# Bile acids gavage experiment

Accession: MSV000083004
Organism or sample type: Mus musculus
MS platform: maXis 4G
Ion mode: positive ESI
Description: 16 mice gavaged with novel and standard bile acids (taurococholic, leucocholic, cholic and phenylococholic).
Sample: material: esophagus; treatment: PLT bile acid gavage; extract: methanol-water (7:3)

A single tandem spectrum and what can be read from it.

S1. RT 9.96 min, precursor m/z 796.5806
strong (>30%): 184.075
medium (5-30%): 781.550 780.547 796.574 758.584 793.553 117.098 747.488 737.458 187.129 653.542 177.112 759.585 461.269 [C23H42O7P+] 652.531 655.565 [C43H75O4+ (loss of C2H8NO4P)] 205.142 597.469 129.091 [C7H13O2+] 179.105 300.190 792.435
Interpretation: Best ion formula, uncertain: C45H83NO8P+.
